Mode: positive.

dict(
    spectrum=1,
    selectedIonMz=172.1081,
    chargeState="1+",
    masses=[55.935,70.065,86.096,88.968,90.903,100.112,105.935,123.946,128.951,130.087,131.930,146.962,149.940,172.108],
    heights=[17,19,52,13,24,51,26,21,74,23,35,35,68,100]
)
Ion formula probably C7H14N3O2+. Another ion of the same compound would help confirm this. Much of the strong signal is not assigned to this ion. Retention time: 0.4 min.

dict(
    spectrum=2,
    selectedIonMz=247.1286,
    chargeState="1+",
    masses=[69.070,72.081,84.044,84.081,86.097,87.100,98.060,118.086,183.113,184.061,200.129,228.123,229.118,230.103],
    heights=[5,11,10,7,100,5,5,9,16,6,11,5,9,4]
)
C10H19N2O5+; most likely C10H18N2O5 as [M+H]+. No structure assigned. Class: Carboxylic acids and derivatives. Retention time: 0.4 min.
Candidates for C10H18N2O5 [M+H]+, with the chance of each: Ile-Asp, CCC(C)C(N)C(=O)NC(CC(=O)O)C(=O)O 0.13 | Leu-Asp, CC(C)CC(N)C(=O)NC(CC(=O)O)C(=O)O 0.11 | Asp-Ile, CCC(C)C(NC(=O)C(N)CC(=O)O)C(=O)O 0.07 | something else 0.69
Assigned peaks: 184.061 C8H10NO4+ (loss of C2H9NO) | 183.113 C9H15N2O2+ (loss of CH2O2 + H2O) | 118.086 C5H12NO2+ | 98.060 C5H8NO+ | 86.097 C5H12N+ | 84.081 C5H10N+ | 84.044 C4H6NO+ | 72.081 C4H10N+ | 69.070 C5H9+

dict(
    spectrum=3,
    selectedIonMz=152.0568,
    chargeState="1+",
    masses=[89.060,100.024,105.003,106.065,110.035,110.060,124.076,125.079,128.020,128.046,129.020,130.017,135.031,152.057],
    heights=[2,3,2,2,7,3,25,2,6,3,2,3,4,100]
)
Ion formula probably C5H6N5O+. Retention time: 0.4 min.

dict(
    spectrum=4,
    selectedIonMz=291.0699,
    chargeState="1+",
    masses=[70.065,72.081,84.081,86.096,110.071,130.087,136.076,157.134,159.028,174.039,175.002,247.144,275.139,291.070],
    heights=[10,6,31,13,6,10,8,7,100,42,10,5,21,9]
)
Ion formula probably C10H12N4NaO5+. Retention time: 0.4 min.
Candidates for C10H12N4O5 [M+Na]+, with the chance of each: Inosine, O=c1nc[nH]c2c1ncn2C1OC(CO)C(O)C1O 0.36 | something else 0.64
Assigned peaks: 291.070 C10H12N4NaO5+ precursor | 174.039 C4H6N4O4+• | 159.028 C5H4N4NaO+ | 136.076 C8H10NO+ | 110.071 C5H8N3+ | 84.081 C5H10N+ | 72.081 C4H10N+ | 70.065 C4H8N+

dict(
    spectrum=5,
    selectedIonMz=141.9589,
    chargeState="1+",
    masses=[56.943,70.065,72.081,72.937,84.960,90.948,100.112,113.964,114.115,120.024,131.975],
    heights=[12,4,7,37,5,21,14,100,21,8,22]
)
Reads as inorganic or metal-containing ion. Retention time: 0.4 min.

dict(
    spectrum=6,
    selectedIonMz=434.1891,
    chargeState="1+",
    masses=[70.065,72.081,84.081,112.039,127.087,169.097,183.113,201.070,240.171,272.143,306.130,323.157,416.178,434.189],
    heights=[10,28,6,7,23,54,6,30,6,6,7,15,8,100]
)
C17H32N5O4S2+; most likely C17H31N5O4S2 as [M+H]+. No structure assigned. Retention time: 0.4 min.
Assigned peaks: 434.189 C17H32N5O4S2+ precursor | 416.178 C17H30N5O3S2+ (loss of H2O) | 323.157 C12H27N4O2S2+ | 306.130 C12H24N3O2S2+ | 272.143 C12H22N3O2S+ | 240.171 C12H22N3O2+ | 183.113 C9H15N2O2+ | 169.097 C8H13N2O2+ | 127.087 C6H11N2O+ | 112.039 C5H6NO2+ | 84.081 C5H10N+ | 72.081 C4H10N+ | 70.065 C4H8N+

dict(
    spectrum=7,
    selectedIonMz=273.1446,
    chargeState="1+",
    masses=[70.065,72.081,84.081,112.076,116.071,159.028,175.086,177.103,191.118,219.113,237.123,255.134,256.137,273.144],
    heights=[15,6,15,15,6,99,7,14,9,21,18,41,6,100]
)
C12H21N2O5+; most likely C12H20N2O5 as [M+H]+. No structure assigned. Retention time: 0.4 min.
Candidates for C12H20N2O5 [M+H]+, with the chance of each: 4-[5-(3,4-dihydroxybutyl)pyrazin-2-yl]butane-1,2,3-triol, OCC(O)CCc1cnc(CC(O)C(O)CO)cn1 0.06 | 1-[6-(4-hydroxybutyl)pyrazin-2-yl]butane-1,2,3,4-tetrol, OCCCCc1cncc(C(O)C(O)C(O)CO)n1 0.05 | something else 0.89
Assigned peaks: 273.144 C12H21N2O5+ precursor | 255.134 C12H19N2O4+ (loss of H2O) | 237.123 C12H17N2O3+ (loss of 2 H2O) | 219.113 C12H15N2O2+ (loss of 3 H2O) | 191.118 C11H15N2O+ (loss of CH6O4) | 177.103 C10H13N2O+ (loss of C2H8O4) | 175.086 C10H11N2O+ (loss of C2H10O4) | 116.071 C5H10NO2+ | 112.076 C6H10NO+ | 84.081 C5H10N+ | 72.081 C4H10N+ | 70.065 C4H8N+

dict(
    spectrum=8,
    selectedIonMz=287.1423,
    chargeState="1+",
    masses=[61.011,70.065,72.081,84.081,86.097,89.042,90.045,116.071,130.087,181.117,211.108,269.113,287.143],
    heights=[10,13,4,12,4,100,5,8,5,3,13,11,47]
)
Ion formula probably C13H23N2O3S+. Retention time: 0.4 min.
Assigned peaks: 287.143 C13H23N2O3S+ precursor | 211.108 C10H15N2O3+ (loss of C3H8S) | 130.087 C6H12NO2+ | 116.071 C5H10NO2+ | 89.042 C4H9S+ | 84.081 C5H10N+ | 72.081 C4H10N+ | 70.065 C4H8N+ | 61.011 C2H5S+

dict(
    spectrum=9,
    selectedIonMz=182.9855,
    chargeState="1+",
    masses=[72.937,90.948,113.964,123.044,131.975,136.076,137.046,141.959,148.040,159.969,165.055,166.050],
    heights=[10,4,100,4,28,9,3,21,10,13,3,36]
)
Reads as inorganic or metal-containing ion. Retention time: 0.4 min.

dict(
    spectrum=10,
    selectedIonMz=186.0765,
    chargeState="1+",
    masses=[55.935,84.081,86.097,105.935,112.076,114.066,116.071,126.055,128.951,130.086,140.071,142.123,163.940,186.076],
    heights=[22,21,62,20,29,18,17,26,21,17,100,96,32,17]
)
Ion formula probably C8H12NO4+. Retention time: 0.4 min.
Assigned peaks: 186.076 C8H12NO4+ precursor | 140.071 C7H10NO2+ (loss of CH2O2) | 130.086 C6H12NO2+ (loss of C2O2) | 126.055 C6H8NO2+ (loss of C2H4O2) | 116.071 C5H10NO2+ (loss of C3H2O2) | 112.076 C6H10NO+ (loss of C2H2O3) | 86.097 C5H12N+ (loss of C3O4) | 84.081 C5H10N+

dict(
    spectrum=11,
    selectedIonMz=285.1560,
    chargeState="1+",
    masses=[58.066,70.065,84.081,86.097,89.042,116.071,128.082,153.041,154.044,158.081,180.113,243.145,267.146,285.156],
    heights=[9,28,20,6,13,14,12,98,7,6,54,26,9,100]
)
C12H21N4O4+; most likely C12H20N4O4 as [M+H]+. No structure assigned. Class: Carboxylic acids and derivatives. Retention time: 0.4 min.
Assigned peaks: 285.156 C12H21N4O4+ precursor | 267.146 C12H19N4O3+ (loss of H2O) | 243.145 C10H19N4O3+ (loss of C2H2O) | 180.113 C9H14N3O+ | 158.081 C7H12NO3+ | 153.041 C5H5N4O2+ | 128.082 C5H10N3O+ | 116.071 C5H10NO2+ | 86.097 C5H12N+ | 84.081 C5H10N+ | 70.065 C4H8N+ | 58.066 C3H8N+

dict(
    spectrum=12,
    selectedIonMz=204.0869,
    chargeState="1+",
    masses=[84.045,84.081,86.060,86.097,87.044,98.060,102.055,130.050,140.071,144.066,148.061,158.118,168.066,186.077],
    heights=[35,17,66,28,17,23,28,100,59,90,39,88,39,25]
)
Tentatively 2-(propanoylamino)pentanedioic acid, CCC(=O)NC(CCC(=O)O)C(=O)O or a related isomer (C8H13NO5, [M+H]+). Retention time: 0.4 min.
Candidates for C8H13NO5 [M+H]+, with the chance of each: 2-(propanoylamino)pentanedioic acid, CCC(=O)NC(CCC(=O)O)C(=O)O 0.41 | something else 0.59
Assigned peaks: 186.077 C8H12NO4+ (loss of H2O) | 168.066 C8H10NO3+ (loss of 2 H2O) | 148.061 C5H10NO4+ (loss of C3H4O) | 144.066 C6H10NO3+ (loss of C2H4O2) | 140.071 C7H10NO2+ (loss of CH2O2 + H2O) | 130.050 C5H8NO3+ (loss of C3H6O2) | 102.055 C4H8NO2+ | 98.060 C5H8NO+ | 87.044 C4H7O2+ | 86.097 C5H12N+ | 86.060 C4H8NO+ | 84.081 C5H10N+ | 84.045 C4H6NO+

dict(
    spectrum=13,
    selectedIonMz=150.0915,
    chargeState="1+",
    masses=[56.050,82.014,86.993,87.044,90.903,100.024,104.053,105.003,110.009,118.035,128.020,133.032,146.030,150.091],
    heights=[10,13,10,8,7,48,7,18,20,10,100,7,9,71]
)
Ion formula probably C9H12NO+. This spectrum alone may not be enough to confirm it. Much of the strong signal is not assigned to this ion. Retention time: 0.4 min.

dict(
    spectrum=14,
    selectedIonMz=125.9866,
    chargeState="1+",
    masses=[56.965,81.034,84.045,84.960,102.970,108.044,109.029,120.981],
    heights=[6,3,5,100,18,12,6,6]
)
Probably not a sample metabolite as such: calcium adduct ion, CaC3H4NO2+. Retention time: 0.4 min.

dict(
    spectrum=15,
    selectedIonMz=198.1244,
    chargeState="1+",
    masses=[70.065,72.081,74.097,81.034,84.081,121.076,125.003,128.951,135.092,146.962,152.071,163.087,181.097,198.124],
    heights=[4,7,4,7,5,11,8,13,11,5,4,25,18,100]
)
Ion formula probably C9H16N3O2+. Retention time: 0.4 min.
Assigned peaks: 198.124 C9H16N3O2+ precursor | 181.097 C9H13N2O2+ (loss of NH3) | 163.087 C9H11N2O+ (loss of H2O + NH3) | 152.071 C8H10NO2+ (loss of CH6N2) | 135.092 C8H11N2+ (loss of CH5NO2) | 121.076 C7H9N2+ (loss of C2H7NO2) | 84.081 C5H10N+ | 81.034 C5H5O+ | 74.097 C4H12N+ | 72.081 C4H10N+ | 70.065 C4H8N+

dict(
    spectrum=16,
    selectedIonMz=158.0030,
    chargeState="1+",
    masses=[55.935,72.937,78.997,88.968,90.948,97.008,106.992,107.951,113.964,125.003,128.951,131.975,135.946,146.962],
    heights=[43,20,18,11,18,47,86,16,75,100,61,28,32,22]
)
Probably not a sample metabolite as such: iron adduct ion, FeC5H10O2+. This scan alone may not settle the call. Retention time: 0.5 min.

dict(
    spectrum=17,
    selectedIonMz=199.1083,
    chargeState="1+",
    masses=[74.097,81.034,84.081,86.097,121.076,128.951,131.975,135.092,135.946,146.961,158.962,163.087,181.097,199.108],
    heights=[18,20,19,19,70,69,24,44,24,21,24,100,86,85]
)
Ion formula probably C9H15N2O3+. Retention time: 0.5 min.
Assigned peaks: 199.108 C9H15N2O3+ precursor | 181.097 C9H13N2O2+ (loss of H2O) | 163.087 C9H11N2O+ (loss of 2 H2O) | 135.092 C8H11N2+ (loss of CH2O2 + H2O) | 121.076 C7H9N2+ (loss of C2H6O3) | 86.097 C5H12N+ | 84.081 C5H10N+ | 81.034 C5H5O+ | 74.097 C4H12N+

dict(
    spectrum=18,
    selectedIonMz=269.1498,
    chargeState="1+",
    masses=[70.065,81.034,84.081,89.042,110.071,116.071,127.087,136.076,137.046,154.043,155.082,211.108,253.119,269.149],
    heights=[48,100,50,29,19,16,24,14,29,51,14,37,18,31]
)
Ion formula probably C13H21N2O4+. This spectrum alone may not be enough to confirm it. Retention time: 0.5 min.
Assigned peaks: 269.149 C13H21N2O4+ precursor | 253.119 C12H17N2O4+ (loss of CH4) | 211.108 C10H15N2O3+ (loss of C3H6O) | 155.082 C7H11N2O2+ | 136.076 C8H10NO+ | 127.087 C6H11N2O+ | 116.071 C5H10NO2+ | 84.081 C5H10N+ | 81.034 C5H5O+ | 70.065 C4H8N+

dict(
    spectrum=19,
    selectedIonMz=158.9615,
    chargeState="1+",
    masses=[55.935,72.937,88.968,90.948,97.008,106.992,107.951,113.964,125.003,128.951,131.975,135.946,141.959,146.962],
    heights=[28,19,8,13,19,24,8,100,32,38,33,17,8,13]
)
Reads as inorganic or metal-containing ion. Retention time: 0.5 min.

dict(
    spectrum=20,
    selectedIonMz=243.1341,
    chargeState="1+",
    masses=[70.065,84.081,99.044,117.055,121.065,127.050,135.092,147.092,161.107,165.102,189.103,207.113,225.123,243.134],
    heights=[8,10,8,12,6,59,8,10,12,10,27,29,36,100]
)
C11H19N2O4+; most likely C11H18N2O4 as [M+H]+. No structure assigned. Retention time: 0.5 min.
Assigned peaks: 243.134 C11H19N2O4+ precursor | 225.123 C11H17N2O3+ (loss of H2O) | 207.113 C11H15N2O2+ (loss of 2 H2O) | 189.103 C11H13N2O+ (loss of 3 H2O) | 165.102 C9H13N2O+ (loss of C2H6O3) | 161.107 C10H13N2+ (loss of CH6O4) | 147.092 C9H11N2+ (loss of C2H8O4) | 135.092 C8H11N2+ | 127.050 C5H7N2O2+ | 121.065 C8H9O+ | 117.055 C5H9O3+ | 99.044 C5H7O2+ | 84.081 C5H10N+ | 70.065 C4H8N+

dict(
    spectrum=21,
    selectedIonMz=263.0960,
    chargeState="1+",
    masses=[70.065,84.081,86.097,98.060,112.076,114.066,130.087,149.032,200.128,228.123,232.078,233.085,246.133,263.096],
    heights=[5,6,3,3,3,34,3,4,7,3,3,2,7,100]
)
Tentatively Thiochrome, CC1=C(CCO)SC2=Nc3nc(C)ncc3CN21 (C12H14N4OS, [M+H]+). This spectrum alone may not be enough to confirm it. Retention time: 0.5 min.
Candidates for C12H14N4OS [M+H]+, with the chance of each: Thiochrome, CC1=C(CCO)SC2=Nc3nc(C)ncc3CN21 0.54 | something else 0.46
Assigned peaks: 263.096 C12H15N4OS+ precursor | 233.085 C11H13N4S+ (loss of CH2O) | 114.066 C4H8N3O+ | 112.076 C6H10NO+ | 98.060 C5H8NO+ | 84.081 C5H10N+ | 70.065 C4H8N+

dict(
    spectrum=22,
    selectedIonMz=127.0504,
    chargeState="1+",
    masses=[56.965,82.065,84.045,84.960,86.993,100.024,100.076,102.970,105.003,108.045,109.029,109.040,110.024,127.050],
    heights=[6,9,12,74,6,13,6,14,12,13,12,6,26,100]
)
[M+H]+ of C5H6N2O2, probably Thymine, Cc1cnc(O)nc1O. Retention time: 0.5 min.

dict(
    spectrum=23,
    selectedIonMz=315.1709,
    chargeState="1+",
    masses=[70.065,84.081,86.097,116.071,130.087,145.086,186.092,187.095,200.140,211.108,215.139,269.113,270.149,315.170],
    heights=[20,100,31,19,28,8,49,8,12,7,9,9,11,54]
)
Mass differences fit CH3NO to 270.149. Tentative formulas, best first: C18H23N2O3+ 0.51. The first would be C18H22N2O3 as [M+H]+. Under C18H23N2O3+: fragment formulas: 270.149 C17H20NO2+, 215.139 C10H19N2O3+, 211.108 C10H15N2O3+, 186.092 C12H12NO+, 145.086 C7H13O3+, 130.087 C6H12NO2+, 116.071 C5H10NO2+, 86.097 C5H12N+, 84.081 C5H10N+, 70.065 C4H8N+. Retention time: 0.5 min.

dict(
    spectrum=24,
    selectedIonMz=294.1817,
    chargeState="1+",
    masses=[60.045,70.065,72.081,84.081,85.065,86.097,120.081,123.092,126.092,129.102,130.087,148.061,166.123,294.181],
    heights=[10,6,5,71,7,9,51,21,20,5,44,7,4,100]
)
Ion formula probably C15H24N3O3+. Class: Carboxylic acids and derivatives. Retention time: 0.5 min.
Candidates for C15H23N3O3 [M+H]+, with the chance of each: phenylalanyllysine, NCCCCC(NC(=O)C(N)Cc1ccccc1)C(=O)O 0.41 | something else 0.59
Assigned peaks: 294.181 C15H24N3O3+ precursor | 166.123 C10H16NO+ | 130.087 C6H12NO2+ | 129.102 C6H13N2O+ | 126.092 C7H12NO+ | 123.092 C7H11N2+ | 120.081 C8H10N+ | 86.097 C5H12N+ | 85.065 C5H9O+ | 84.081 C5H10N+ | 72.081 C4H10N+ | 70.065 C4H8N+ | 60.045 C2H6NO+

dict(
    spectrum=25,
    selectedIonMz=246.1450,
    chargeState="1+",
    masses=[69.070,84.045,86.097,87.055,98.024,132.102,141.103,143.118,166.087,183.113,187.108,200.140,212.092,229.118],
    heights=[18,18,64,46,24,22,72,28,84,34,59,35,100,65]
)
C10H20N3O4+; most likely C10H19N3O4 as [M+H]+. No structure assigned. Retention time: 0.5 min.
Candidates for C10H19N3O4 [M+H]+, with the chance of each: Asparaginyl-Isoleucine, CCC(C)C(NC(=O)C(N)CC(N)=O)C(=O)O 0.18 | Asn-Leu, CC(C)CC(NC(=O)C(N)CC(N)=O)C(=O)O 0.04 | something else 0.78
Assigned peaks: 229.118 C10H17N2O4+ (loss of NH3) | 200.140 C9H18N3O2+ (loss of CH2O2) | 187.108 C8H15N2O3+ (loss of C2H5NO) | 183.113 C9H15N2O2+ (loss of CH5NO2) | 166.087 C9H12NO2+ (loss of CH8N2O2) | 143.118 C7H15N2O+ | 141.103 C7H13N2O+ | 132.102 C6H14NO2+ | 98.024 C4H4NO2+ | 87.055 C3H7N2O+ | 86.097 C5H12N+ | 84.045 C4H6NO+ | 69.070 C5H9+

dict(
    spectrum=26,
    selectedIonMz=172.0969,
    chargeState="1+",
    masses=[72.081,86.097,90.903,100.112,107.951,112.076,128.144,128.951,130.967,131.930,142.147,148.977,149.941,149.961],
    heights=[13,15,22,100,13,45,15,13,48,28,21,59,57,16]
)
Ion formula C8H14NO3+; adduct and structure open. Much of the strong signal is not assigned to this ion. Retention time: 0.5 min.

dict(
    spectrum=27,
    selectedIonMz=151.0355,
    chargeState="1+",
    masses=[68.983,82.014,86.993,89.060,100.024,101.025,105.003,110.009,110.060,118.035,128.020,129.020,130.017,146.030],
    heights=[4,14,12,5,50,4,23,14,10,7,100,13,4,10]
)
Probably not a sample metabolite as such: magnesium adduct ion, MgC5H7N2O2+. Retention time: 0.5 min.

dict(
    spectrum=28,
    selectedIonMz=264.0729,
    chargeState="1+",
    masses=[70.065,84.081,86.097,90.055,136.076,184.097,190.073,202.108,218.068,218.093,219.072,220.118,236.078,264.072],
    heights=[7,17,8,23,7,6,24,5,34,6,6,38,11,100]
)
Ion formula probably C10H10N5O4+. This scan alone may not settle the call. Retention time: 0.6 min.

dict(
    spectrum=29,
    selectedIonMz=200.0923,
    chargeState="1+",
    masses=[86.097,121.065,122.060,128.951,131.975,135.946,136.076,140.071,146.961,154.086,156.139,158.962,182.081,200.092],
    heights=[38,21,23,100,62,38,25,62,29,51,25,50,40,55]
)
Ion formula probably C9H14NO4+. This scan alone may not settle the call. Much of the strong signal is not assigned to this ion. Retention time: 0.6 min.

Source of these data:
Organism: Mus musculus
Mass spectrometer: Q Exactive
Sample: material: feces
Study: Mono-Colonized GF Reporter Mice
